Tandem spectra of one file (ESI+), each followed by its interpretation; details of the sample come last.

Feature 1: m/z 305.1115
106.0663	6
110.0603	5	C6H8NO+
120.0807	5	C8H10N+
123.0772	6	C3H11N2O3+
124.0734	8
129.1036	7
134.0590	100	C8H8NO+
135.0638	11
136.0820	6
145.0960	7
150.0579	5
152.0697	93	C8H10NO2+
153.0737	13
155.0791	5
158.1159	5
161.0732	5
187.0791	6
187.0834	6
213.1578	5
233.1485	5
285.0796	7
286.0943	9
ID: Tentatively 2-(3-carboxypropanoylamino)-3-indol-3-ylpropanoic acid, O=C(O)CCC(=O)NC(Cc1c[nH]c2ccccc12)C(=O)O or a related isomer (C15H16N2O5, [M+H]+). A better scan would help confirm this. tR 1.1 min.
Ranked candidates for C15H16N2O5 [M+H]+: 2-(3-carboxypropanoylamino)-3-indol-3-ylpropanoic acid, O=C(O)CCC(=O)NC(Cc1c[nH]c2ccccc12)C(=O)O: 0.40; CC(=O)OCC(=O)NC(Cc1c[nH]c2ccccc12)C(=O)O: 0.04; other: 0.56

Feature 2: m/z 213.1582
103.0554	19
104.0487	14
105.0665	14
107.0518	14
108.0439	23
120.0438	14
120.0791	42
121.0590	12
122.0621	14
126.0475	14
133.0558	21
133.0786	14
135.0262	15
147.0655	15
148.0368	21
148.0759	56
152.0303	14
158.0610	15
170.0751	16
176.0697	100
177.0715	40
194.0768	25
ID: Best ion formula, uncertain: C11H21N2O2+. A better scan would help confirm this. Some main peaks are unassigned, so the spectrum may be mixed. tR 0.8 min.

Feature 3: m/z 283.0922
108.0441	20	C6H6NO+
130.0510	21
134.0215	5
135.0313	6
136.0388	100	C7H6NO2+
137.0420	10
146.0599	5	C9H8NO+
148.0384	6	C8H6NO2+
152.0572	8
154.0491	42	C7H8NO3+
155.0528	5
160.0379	6	C9H6NO2+
174.0548	5	C10H8NO2+
201.0650	8	C11H9N2O2+ (CH6O4 lost)
202.0485	10	C11H8NO3+ (CH7NO3 lost)
220.0577	5
247.0697	12	C12H11N2O4+ (2 H2O lost)
248.0539	53	C12H10NO5+ (H2O + NH3 lost)
249.0565	6
266.0662	14	C12H12NO6+ (NH3 lost)
267.0642	4
281.1503	4
ID: [M+H]+ of C12H14N2O6; best candidate, uncertain: NC(CCC(=O)Nc1ccc(O)c(C(=O)O)c1)C(=O)O. tR 0.6 min.
Ranked candidates for C12H14N2O6 [M+H]+: NC(CCC(=O)Nc1ccc(O)c(C(=O)O)c1)C(=O)O: 0.54; Nc1ccc(O)c(C(=O)O)c1C(=O)CCC(N)C(=O)O: 0.04; other: 0.42

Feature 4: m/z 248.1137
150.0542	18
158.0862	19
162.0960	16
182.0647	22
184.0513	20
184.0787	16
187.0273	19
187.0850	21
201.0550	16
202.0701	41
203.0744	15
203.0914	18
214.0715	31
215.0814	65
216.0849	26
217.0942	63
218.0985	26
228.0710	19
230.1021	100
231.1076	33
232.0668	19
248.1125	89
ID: Best ion formula, uncertain: C11H14N5O2+. A better scan would help confirm this. tR 1.0 min.

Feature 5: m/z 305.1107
105.0678	6
110.0626	6
120.0795	12	C8H10N+
123.0747	6
124.0774	9
127.0052	7
134.0594	100	C8H8NO+
135.0626	13
137.0470	6
145.0948	8
151.0796	7
152.0699	96	C8H10NO2+
153.0725	14
158.1165	8
163.0316	5
188.0742	6
257.1002	6
269.0940	6
271.1074	6
285.0869	7
288.1133	5
303.0917	7
ID: Best ion formula, uncertain: C15H17N2O5+. A better scan would help confirm this. tR 1.2 min.

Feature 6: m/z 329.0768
136.0782	8
142.0846	9
155.0784	9
166.0497	12	C8H8NO3+
166.0860	7
172.0698	7
186.1255	8
192.0711	11
197.1356	8
212.0775	9
220.0951	9
221.0696	9	C14H9N2O+
226.1102	7
242.1458	8
249.0649	13	C15H9N2O2+ (CH4O4 lost)
256.1313	8
265.0609	20	C15H9N2O3+ (CH2O2 + H2O lost)
268.1673	7
293.0559	100	C16H9N2O4+ (2 H2O lost)
294.0599	9
311.0654	55	C16H11N2O5+ (H2O lost)
312.0690	10
ID: Best ion formula, uncertain: C16H13N2O6+. tR 1.1 min.

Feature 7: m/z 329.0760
120.0463	7
136.0397	8	C7H6NO2+
138.0486	7
148.0375	7
148.1165	7
171.1177	7
200.9829	7
203.1105	8
224.0483	7
227.1368	7
229.1453	8
249.0650	24	C15H9N2O2+ (CH4O4 lost)
265.0583	19	C15H9N2O3+ (CH2O2 + H2O lost)
266.0639	10
267.0748	8	C15H11N2O3+ (CH2O3 lost)
284.1225	7
292.0317	7
293.0543	100	C16H9N2O4+ (2 H2O lost)
294.0605	26
311.0665	58	C16H11N2O5+ (H2O lost)
312.0706	7
327.1256	7
ID: Likely formula C16H12N2O6 ([M+H]+, ion C16H13N2O6+). tR 1.3 min.

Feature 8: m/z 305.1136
100.0777	6
120.0800	13	C8H10N+
124.0762	8	C7H10NO+
134.0602	100	C8H8NO+
135.0627	7
136.0338	7
136.0686	7
137.0767	6
145.0998	8	C11H13+
150.0511	8
152.0696	92	C8H10NO2+
153.0713	12
153.1127	7
157.1356	7
160.0822	6
185.0801	6	C9H13O4+
186.0887	6
233.1417	6
241.1014	7
285.0906	7
286.0958	7
303.1524	6
ID: [M+H]+ of C15H16N2O5; best candidate, uncertain: 2-(3-carboxypropanoylamino)-3-indol-3-ylpropanoic acid, O=C(O)CCC(=O)NC(Cc1c[nH]c2ccccc12)C(=O)O. A better scan would help confirm this. tR 1.0 min.
Ranked candidates for C15H16N2O5 [M+H]+: 2-(3-carboxypropanoylamino)-3-indol-3-ylpropanoic acid, O=C(O)CCC(=O)NC(Cc1c[nH]c2ccccc12)C(=O)O: 0.51; CC(=O)OCC(=O)NC(Cc1c[nH]c2ccccc12)C(=O)O: 0.04; other: 0.45

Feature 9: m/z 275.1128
122.0700	33	C6H8N3+
123.0789	100
130.0633	11
136.0382	26	C7H6NO2+
141.0660	21	C6H9N2O2+
142.0793	9
142.1258	9
148.0507	10	C7H6N3O+
168.0643	14	C8H10NO3+
171.0539	9	C10H7N2O+
190.0807	10
198.0869	9	C8H12N3O3+ (C5H3N lost)
200.0640	10
215.0966	9
216.0616	11
231.0749	11	C12H11N2O3+ (CH4N2 lost)
232.1187	9
257.1009	72	C13H13N4O2+ (H2O lost)
257.1568	9
258.1037	24
259.0819	11	C12H11N4O3+ (CH4 lost)
275.1092	11
ID: Likely formula C13H14N4O3 ([M+H]+, ion C13H15N4O3+). A better scan would help confirm this. tR 0.7 min.

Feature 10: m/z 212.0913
103.0539	10	C8H7+
104.0515	3
105.0341	3
105.0585	6
108.0441	4
120.0439	8	C7H6NO+ (C3H8O3 lost)
120.0805	49	C8H10N+ (C2H4O4 lost)
121.0835	7
130.0642	6	C9H8N+ (CH6O4 lost)
132.0802	6	C9H10N+ (CH4O4 lost)
133.0510	12
134.0238	7	C7H4NO2+ (C3H10O2 lost)
135.0309	12
136.0380	6	C7H6NO2+ (C3H8O2 lost)
148.0380	5	C8H6NO2+ (C2H8O2 lost)
148.0750	55	C9H10NO+ (CH2O2 + H2O lost)
149.0774	7
158.0591	3
161.0462	3
176.0701	100	C10H10NO2+ (2 H2O lost)
177.0727	13
194.0803	11	C10H12NO3+ (H2O lost)
ID: Tentatively CC(O)CNc1c(O)cccc1C(=O)O or a related isomer (C10H13NO4, [M+H]+). Likely class: Benzene and substituted derivatives. tR 0.6 min.
Ranked candidates for C10H13NO4 [M+H]+: CC(O)CNc1cc(C(=O)O)ccc1O: 0.17; CC(O)CNc1c(O)cccc1C(=O)O: 0.10; CC(O)CNc1ccc(O)c(C(=O)O)c1 (in silico): 0.07; other: 0.66

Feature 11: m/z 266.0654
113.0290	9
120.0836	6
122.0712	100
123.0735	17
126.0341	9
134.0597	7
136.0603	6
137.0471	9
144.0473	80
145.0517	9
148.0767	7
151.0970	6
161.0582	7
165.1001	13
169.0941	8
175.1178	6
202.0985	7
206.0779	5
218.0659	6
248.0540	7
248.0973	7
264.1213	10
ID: Best ion formula, uncertain: C12H12NO6+. This ion alone may not settle the call. Some main peaks are unassigned, so the spectrum may be mixed. tR 0.7 min.

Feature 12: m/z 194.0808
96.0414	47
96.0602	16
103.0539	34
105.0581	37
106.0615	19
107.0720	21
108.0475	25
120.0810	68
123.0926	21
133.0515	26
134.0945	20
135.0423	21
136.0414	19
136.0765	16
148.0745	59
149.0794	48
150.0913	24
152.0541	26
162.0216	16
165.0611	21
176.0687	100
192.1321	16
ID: Likely formula C10H11NO3 ([M+H]+, ion C10H12NO3+). tR 0.5 min.

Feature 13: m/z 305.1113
100.0763	5	C5H10NO+
110.0611	6	C6H8NO+
120.0810	13	C8H10N+
124.0752	10	C7H10NO+
130.0637	10	C9H8N+
132.1004	5
134.0592	100	C8H8NO+
135.0614	9
144.0728	7
146.0556	8
152.0692	77	C8H10NO2+
153.0745	5
184.0794	6
196.0701	8
200.0678	5
203.0862	5
205.0923	5
233.1370	6
241.1011	6
269.0919	6	C15H13N2O3+ (2 H2O lost)
285.0836	15
303.0989	7
ID: Likely formula C15H16N2O5 ([M+H]+, ion C15H17N2O5+). Likely class: Pyridines and derivatives. A better scan would help confirm this. tR 1.2 min.

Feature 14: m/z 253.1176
100.0758	6	C5H10NO+
106.0643	2
108.0442	9	C6H6NO+
132.0439	5	C8H6NO+
133.0854	2
134.0223	17	C7H4NO2+
134.0984	2
136.0383	40	C7H6NO2+
137.0410	3
146.0949	1
148.1111	9	C10H14N+
152.0331	8	C7H6NO3+
154.0474	2
162.0157	4
162.0901	2
174.0558	2
176.0737	2
217.0983	3
218.0800	100	C12H12NO3+ (H2O + NH3 lost)
219.0828	14
236.0901	19	C12H14NO4+ (NH3 lost)
237.0949	3
ID: [M+H]+ of C12H16N2O4; best candidate, uncertain: 5-(5-aminopentanoylamino)-2-hydroxybenzoic acid, NCCCCC(=O)Nc1ccc(O)c(C(=O)O)c1. Likely class: Benzene and substituted derivatives. tR 0.9 min.
Ranked candidates for C12H16N2O4 [M+H]+: 5-(5-aminopentanoylamino)-2-hydroxybenzoic acid, NCCCCC(=O)Nc1ccc(O)c(C(=O)O)c1: 0.50; 5-(4-aminopentanoylamino)-2-hydroxybenzoic acid, CC(N)CCC(=O)Nc1ccc(O)c(C(=O)O)c1: 0.04; other: 0.46

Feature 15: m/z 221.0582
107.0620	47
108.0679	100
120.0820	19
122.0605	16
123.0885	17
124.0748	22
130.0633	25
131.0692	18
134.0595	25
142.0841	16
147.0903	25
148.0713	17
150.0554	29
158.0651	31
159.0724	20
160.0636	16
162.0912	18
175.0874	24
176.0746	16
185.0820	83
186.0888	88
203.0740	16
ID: Best ion formula, uncertain: C10H10ClN4+. Some main peaks are unassigned, so the spectrum may be mixed. tR 0.6 min.

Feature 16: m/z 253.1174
100.0753	4	C5H10NO+
101.0819	2
106.0288	3
108.0436	11	C6H6NO+
132.0441	3
132.0779	1
133.0860	2
134.0235	16	C7H4NO2+
135.0290	1
136.0386	32	C7H6NO2+
137.0418	4
148.1103	6	C10H14N+
152.0327	10	C7H6NO3+
154.0487	2
162.0170	2
175.1217	2
217.0953	2
218.0798	100	C12H12NO3+ (H2O + NH3 lost)
219.0832	10
220.0892	1
236.0903	19	C12H14NO4+ (NH3 lost)
237.0930	3
ID: [M+H]+ of C12H16N2O4; best candidate, uncertain: 5-(5-aminopentanoylamino)-2-hydroxybenzoic acid, NCCCCC(=O)Nc1ccc(O)c(C(=O)O)c1. Likely class: Benzene and substituted derivatives. tR 0.9 min.
Ranked candidates for C12H16N2O4 [M+H]+: 5-(5-aminopentanoylamino)-2-hydroxybenzoic acid, NCCCCC(=O)Nc1ccc(O)c(C(=O)O)c1: 0.51; 5-(4-aminopentanoylamino)-2-hydroxybenzoic acid, CC(N)CCC(=O)Nc1ccc(O)c(C(=O)O)c1: 0.04; other: 0.45

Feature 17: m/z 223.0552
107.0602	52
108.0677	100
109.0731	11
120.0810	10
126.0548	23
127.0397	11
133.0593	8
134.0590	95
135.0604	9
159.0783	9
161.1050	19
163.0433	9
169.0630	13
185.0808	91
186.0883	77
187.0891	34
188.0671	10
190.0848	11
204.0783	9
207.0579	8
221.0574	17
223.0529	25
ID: By mass alone: 120.0810 C8H10N+. tR 0.9 min.

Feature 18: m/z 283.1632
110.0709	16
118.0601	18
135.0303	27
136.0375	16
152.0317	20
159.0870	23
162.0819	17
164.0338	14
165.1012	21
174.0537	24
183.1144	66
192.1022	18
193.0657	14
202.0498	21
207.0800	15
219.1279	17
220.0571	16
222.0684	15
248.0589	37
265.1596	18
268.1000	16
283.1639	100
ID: Unknown. tR 1.1 min.

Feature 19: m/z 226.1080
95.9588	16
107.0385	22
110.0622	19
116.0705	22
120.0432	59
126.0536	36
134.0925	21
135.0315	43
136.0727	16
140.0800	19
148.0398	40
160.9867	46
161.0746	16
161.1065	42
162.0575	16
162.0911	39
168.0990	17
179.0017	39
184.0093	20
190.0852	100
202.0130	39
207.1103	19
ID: Best ion formula, uncertain: C11H16NO4+. Some main peaks are unassigned, so the spectrum may be mixed. tR 1.2 min.

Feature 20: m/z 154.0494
78.8937	5
89.9819	4
95.0639	4
96.0733	4
106.0624	3
108.0442	100	C6H6NO+ (CH2O2 lost)
109.0472	19
109.0737	5
110.0686	7
110.0766	4
121.0072	3
122.0525	4
126.0105	4
136.0010	3
136.0390	75	C7H6NO2+ (H2O lost)
136.0769	4
136.9415	4
137.0401	8
137.0719	3
138.0444	4
141.0329	3
154.0510	7	precursor
ID: Likely formula C7H7NO3 ([M+H]+, ion C7H8NO3+). A better scan would help confirm this. tR 0.6 min.

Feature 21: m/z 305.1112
123.0433	6	C7H7O2+
123.0736	5
124.0766	12	C7H10NO+
134.0593	100	C8H8NO+
135.0626	7
139.0678	4
145.0975	5
152.0703	64	C8H10NO2+
153.0736	13
159.1124	7
175.1073	5
183.1046	6
186.0848	6
187.1393	4
196.9935	4
202.0849	4	C12H12NO2+
204.1412	4
233.0667	4
242.0777	4
262.1333	5
285.0797	7
286.1317	4
ID: Likely formula C15H16N2O5 ([M+H]+, ion C15H17N2O5+). Likely class: Pyridines and derivatives. tR 1.0 min.

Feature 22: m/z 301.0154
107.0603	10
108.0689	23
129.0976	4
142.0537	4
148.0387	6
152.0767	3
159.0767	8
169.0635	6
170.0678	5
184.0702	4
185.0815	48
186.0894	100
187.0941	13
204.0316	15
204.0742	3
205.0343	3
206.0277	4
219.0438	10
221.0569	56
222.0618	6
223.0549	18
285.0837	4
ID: Ranked ion formulas (unconfirmed): C10H10ClN4O3S+ 0.16. Mass differences fit SO3 to 221.0569. tR 0.7 min.

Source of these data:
Listed for the study as a whole: Homo sapiens, Rattus norvegicus
MS platform: maXis
Preparation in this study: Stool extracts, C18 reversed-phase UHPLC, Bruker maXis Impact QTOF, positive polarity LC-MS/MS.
Material: stool
Method: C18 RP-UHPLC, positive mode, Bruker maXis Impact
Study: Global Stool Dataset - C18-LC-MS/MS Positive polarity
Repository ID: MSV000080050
